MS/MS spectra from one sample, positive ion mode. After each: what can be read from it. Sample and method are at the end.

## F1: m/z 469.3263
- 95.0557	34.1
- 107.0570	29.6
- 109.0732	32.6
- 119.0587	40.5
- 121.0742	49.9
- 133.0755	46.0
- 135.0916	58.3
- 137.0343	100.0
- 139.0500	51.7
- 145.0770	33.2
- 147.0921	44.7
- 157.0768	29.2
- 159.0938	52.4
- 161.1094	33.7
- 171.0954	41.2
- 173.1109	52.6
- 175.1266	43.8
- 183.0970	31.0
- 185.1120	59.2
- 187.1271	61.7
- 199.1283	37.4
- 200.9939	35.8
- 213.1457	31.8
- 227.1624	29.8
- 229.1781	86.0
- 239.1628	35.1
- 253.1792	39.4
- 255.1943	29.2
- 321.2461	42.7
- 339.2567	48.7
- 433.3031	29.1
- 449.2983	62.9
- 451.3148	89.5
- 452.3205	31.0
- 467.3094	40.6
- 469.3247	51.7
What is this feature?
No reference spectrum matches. No formula scored well. Losses from the precursor: H2O to 451.3148, 2 H2O to 433.3031. Low-mass fragments fit 147.0921 C9H11N2+, 139.0500 C6H7N2O2+, 135.0916 C8H11N2+, 133.0755 C8H9N2+. Eluted at 5.5 min.

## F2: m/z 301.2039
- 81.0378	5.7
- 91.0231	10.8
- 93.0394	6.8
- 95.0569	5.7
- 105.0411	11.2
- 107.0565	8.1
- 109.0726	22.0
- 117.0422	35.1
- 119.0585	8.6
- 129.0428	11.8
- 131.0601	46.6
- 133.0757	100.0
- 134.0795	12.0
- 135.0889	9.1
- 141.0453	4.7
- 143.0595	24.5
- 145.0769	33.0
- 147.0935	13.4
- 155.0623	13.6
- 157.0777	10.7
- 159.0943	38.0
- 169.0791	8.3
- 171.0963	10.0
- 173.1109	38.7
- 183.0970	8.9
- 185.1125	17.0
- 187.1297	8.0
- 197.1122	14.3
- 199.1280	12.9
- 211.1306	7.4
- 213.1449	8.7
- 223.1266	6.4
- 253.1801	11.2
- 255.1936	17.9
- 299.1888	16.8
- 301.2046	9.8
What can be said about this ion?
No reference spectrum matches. No formula scored well. Low-mass fragments fit 133.0757 C8H9N2+, 131.0601 C8H7N2+. Eluted at 5.5 min.

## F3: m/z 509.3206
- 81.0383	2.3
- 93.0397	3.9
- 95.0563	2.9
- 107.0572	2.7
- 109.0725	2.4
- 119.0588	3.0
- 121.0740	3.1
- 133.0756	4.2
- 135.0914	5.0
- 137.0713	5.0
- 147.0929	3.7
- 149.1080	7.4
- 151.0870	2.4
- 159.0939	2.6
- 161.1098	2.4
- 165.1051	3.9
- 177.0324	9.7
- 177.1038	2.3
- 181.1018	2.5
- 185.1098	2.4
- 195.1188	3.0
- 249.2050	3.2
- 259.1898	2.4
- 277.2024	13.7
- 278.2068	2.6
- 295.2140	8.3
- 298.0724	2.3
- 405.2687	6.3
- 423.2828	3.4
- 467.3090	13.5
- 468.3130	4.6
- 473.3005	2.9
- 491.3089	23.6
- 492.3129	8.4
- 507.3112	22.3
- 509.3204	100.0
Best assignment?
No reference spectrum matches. No formula scored well. Losses from the precursor: H2O to 491.3089, C2H2O to 467.3090. Low-mass fragments fit 151.0870 C8H11N2O+, 137.0713 C7H9N2O+, 135.0914 C8H11N2+, 133.0756 C8H9N2+. Eluted at 5.5 min.

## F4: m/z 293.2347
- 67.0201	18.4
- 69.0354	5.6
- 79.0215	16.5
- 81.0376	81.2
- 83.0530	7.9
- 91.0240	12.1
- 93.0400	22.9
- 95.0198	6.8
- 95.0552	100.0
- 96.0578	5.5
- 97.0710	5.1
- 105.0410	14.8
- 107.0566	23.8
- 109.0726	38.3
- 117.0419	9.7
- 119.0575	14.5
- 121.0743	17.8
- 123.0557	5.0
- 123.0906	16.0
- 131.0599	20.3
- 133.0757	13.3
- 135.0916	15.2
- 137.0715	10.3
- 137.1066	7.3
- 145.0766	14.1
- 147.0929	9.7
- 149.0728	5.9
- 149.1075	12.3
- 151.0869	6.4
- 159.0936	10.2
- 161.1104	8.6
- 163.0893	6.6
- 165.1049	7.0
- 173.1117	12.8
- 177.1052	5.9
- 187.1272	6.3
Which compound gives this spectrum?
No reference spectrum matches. No formula scored well. Low-mass fragments fit 151.0869 C8H11N2O+, 149.1075 C9H13N2+, 137.1066 C8H13N2+, 135.0916 C8H11N2+, 133.0757 C8H9N2+, 123.0557 C6H7N2O+. Eluted at 5.5 min.

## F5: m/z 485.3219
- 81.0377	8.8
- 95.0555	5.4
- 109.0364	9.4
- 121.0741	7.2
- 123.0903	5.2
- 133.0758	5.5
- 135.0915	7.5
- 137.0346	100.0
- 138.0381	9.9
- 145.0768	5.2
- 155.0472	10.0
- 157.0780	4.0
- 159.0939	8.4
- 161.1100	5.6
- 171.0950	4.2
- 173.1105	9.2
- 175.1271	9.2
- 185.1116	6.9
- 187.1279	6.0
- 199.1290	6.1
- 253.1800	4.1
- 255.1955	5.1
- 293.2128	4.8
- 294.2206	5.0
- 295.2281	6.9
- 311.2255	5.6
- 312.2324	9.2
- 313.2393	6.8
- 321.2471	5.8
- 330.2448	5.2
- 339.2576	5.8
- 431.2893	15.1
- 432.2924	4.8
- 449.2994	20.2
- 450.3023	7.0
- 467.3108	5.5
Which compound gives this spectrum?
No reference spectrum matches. No formula scored well. Losses from the precursor: 2 H2O to 449.2994, 3 H2O to 431.2893. Low-mass fragments fit 135.0915 C8H11N2+, 133.0758 C8H9N2+. Eluted at 5.5 min.

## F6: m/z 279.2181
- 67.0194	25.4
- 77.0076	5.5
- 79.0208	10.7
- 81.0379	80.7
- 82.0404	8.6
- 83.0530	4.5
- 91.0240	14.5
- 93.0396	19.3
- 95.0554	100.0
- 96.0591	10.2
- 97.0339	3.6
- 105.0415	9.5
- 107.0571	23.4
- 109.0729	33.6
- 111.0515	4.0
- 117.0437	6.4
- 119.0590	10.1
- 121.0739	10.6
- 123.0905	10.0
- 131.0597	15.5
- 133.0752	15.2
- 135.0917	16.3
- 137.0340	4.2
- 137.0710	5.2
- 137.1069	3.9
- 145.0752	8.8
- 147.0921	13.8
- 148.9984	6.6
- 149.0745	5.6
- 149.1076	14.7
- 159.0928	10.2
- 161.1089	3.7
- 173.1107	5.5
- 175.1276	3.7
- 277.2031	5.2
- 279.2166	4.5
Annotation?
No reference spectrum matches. No formula scored well. Low-mass fragments fit 149.1076 C9H13N2+, 147.0921 C9H11N2+, 137.0710 C7H9N2O+, 135.0917 C8H11N2+, 133.0752 C8H9N2+. Eluted at 5.6 min.

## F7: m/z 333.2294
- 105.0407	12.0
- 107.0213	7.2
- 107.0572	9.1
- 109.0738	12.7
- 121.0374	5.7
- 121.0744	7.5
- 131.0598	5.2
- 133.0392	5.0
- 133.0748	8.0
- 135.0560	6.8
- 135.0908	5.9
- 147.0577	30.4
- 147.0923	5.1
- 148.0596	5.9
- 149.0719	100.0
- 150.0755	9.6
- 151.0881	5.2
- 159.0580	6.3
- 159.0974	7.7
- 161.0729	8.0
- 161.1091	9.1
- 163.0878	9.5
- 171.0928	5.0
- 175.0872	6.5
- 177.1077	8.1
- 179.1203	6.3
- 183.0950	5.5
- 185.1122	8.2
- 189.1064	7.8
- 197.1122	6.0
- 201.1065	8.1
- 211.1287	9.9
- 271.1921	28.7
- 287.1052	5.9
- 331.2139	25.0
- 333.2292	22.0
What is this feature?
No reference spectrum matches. No formula scored well. Low-mass fragments fit 135.0908 C8H11N2+, 131.0598 C8H7N2+. Eluted at 5.7 min.

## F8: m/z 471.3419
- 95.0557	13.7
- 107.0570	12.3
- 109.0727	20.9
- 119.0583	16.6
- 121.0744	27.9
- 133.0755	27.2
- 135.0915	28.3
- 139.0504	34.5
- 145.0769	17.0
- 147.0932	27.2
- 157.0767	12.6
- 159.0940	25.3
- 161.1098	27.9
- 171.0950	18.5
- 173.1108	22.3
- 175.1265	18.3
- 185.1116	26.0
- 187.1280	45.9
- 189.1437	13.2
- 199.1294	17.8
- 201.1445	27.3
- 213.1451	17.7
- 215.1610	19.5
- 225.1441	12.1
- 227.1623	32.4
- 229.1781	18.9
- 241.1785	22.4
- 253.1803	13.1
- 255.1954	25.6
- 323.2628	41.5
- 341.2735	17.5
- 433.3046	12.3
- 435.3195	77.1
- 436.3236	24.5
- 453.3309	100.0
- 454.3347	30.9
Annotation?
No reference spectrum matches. No formula scored well. Losses from the precursor: H2O to 453.3309, 2 H2O to 435.3195. Low-mass fragments fit 139.0504 C6H7N2O2+, 135.0915 C8H11N2+, 133.0755 C8H9N2+. Eluted at 5.8 min.

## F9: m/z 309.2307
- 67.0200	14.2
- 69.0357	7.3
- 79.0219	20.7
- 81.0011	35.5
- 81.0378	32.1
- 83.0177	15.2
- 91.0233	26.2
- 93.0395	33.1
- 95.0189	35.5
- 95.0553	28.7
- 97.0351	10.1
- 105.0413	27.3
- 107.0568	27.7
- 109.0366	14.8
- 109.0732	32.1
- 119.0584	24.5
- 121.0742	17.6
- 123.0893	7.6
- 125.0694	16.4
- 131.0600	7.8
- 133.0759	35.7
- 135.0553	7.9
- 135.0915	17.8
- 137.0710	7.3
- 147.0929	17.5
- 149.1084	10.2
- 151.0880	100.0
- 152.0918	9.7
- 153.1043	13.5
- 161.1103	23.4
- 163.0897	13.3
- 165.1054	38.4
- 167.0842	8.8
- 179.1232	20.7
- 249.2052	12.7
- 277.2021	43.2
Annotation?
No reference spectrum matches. No formula scored well. Low-mass fragments fit 135.0915 C8H11N2+, 133.0759 C8H9N2+, 131.0600 C8H7N2+. Eluted at 5.8 min.

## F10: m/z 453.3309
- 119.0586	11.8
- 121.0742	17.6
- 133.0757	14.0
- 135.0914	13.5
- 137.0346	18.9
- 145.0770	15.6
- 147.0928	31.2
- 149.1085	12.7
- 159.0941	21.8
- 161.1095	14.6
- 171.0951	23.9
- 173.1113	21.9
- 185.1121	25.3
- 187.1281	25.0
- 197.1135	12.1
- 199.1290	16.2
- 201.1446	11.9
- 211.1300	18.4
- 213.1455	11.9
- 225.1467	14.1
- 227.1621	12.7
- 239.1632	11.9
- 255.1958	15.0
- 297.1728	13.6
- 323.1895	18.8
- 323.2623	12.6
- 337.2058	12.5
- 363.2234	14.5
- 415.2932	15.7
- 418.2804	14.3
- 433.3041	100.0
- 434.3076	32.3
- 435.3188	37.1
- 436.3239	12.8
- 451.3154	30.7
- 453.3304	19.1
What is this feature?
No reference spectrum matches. No formula scored well. Losses from the precursor: H2O to 435.3188. Low-mass fragments fit 135.0914 C8H11N2+, 133.0757 C8H9N2+. Eluted at 5.8 min.

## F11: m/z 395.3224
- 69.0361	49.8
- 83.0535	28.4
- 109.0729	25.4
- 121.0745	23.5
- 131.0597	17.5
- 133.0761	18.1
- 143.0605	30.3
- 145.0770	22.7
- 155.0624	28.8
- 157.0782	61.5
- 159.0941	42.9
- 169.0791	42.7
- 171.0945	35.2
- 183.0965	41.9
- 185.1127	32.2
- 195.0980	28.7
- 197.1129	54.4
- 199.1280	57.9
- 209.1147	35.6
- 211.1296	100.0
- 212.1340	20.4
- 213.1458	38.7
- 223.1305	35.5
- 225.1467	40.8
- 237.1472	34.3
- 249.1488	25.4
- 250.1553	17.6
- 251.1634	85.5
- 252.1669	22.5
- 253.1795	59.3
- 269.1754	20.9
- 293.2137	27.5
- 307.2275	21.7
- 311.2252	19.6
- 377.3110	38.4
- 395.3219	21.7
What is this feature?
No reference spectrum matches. No formula scored well. Losses from the precursor: H2O to 377.3110. Low-mass fragments fit 143.0605 C9H7N2+, 133.0761 C8H9N2+, 131.0597 C8H7N2+. Eluted at 5.9 min.

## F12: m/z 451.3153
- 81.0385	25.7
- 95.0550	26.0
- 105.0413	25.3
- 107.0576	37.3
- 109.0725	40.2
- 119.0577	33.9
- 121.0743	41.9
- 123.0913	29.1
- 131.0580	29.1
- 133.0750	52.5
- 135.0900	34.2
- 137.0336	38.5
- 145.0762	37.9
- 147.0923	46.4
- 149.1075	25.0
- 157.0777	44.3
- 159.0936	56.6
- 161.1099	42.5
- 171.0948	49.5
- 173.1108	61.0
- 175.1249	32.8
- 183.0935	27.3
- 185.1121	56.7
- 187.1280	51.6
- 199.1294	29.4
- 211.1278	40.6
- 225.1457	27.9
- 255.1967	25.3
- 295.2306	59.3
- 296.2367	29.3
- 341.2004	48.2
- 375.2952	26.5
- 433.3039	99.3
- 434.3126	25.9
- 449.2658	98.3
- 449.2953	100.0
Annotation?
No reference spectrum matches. No formula scored well. Losses from the precursor: H2O to 433.3039. Low-mass fragments fit 149.1075 C9H13N2+, 123.0913 C7H11N2+. Eluted at 5.9 min.

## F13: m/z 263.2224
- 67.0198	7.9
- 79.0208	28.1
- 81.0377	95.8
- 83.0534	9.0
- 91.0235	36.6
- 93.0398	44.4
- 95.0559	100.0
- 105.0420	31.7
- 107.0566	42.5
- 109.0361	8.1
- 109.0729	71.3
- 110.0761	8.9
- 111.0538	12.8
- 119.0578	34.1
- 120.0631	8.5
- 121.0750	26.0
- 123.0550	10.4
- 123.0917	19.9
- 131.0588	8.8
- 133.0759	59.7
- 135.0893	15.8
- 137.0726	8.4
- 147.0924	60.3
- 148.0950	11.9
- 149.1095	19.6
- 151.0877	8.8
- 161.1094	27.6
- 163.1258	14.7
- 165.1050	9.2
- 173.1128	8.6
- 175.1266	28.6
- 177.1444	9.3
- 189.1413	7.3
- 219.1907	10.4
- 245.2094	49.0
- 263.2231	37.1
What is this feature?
Ion formula probably C14H31O4+. May be an in-source fragment. Much of the strong signal is not assigned to this ion. Eluted at 6.0 min.

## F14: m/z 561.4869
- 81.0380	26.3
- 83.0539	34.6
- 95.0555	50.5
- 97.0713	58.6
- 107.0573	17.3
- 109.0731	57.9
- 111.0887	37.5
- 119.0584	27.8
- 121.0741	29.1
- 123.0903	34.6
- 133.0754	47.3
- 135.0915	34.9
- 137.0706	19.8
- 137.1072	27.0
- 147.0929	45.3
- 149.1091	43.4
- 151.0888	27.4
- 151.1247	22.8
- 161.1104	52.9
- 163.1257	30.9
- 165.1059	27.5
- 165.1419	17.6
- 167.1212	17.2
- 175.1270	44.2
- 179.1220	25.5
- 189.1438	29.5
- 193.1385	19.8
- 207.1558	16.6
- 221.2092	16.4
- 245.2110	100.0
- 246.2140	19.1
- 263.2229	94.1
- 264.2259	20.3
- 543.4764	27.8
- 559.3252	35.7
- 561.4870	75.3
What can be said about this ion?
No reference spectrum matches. No formula scored well. Losses from the precursor: H2O to 543.4764. Low-mass fragments fit 137.1072 C8H13N2+, 135.0915 C8H11N2+, 133.0754 C8H9N2+. Eluted at 6.0 min.

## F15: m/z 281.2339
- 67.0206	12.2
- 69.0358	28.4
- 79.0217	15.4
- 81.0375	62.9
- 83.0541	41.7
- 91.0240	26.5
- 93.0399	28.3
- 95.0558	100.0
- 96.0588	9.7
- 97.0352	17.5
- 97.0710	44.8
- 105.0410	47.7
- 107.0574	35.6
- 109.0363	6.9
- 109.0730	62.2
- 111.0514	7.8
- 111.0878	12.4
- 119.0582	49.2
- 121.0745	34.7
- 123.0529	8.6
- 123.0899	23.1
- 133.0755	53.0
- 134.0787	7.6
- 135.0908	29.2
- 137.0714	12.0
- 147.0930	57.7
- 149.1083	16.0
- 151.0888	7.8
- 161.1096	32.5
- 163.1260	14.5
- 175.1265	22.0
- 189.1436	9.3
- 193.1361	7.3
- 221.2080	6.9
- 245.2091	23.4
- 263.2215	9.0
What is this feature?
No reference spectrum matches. No formula scored well. Low-mass fragments fit 137.0714 C7H9N2O+. Eluted at 6.0 min.

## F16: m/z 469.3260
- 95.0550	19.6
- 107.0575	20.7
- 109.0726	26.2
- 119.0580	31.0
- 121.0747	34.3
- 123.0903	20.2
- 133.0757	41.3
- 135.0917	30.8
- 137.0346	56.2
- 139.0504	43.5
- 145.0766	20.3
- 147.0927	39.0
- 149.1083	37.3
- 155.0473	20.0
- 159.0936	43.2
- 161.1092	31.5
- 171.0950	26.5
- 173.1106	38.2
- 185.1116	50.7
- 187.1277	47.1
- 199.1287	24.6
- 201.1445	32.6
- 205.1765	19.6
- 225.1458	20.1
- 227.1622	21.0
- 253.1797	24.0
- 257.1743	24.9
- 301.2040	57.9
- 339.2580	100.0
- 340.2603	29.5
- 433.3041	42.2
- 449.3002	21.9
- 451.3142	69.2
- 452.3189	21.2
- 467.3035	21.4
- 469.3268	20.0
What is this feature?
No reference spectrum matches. No formula scored well. Losses from the precursor: H2O to 451.3142, 2 H2O to 433.3041. Low-mass fragments fit 139.0504 C6H7N2O2+, 135.0917 C8H11N2+, 133.0757 C8H9N2+. Eluted at 6.1 min.

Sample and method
Sample origin: Atheniella adonia
Mass spectrometer: impact HD
Extract: methanol
Material: mushroom fruiting body tissue
Setting: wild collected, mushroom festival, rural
Study: Mount Pisgah Mushrooms 2019 Samples
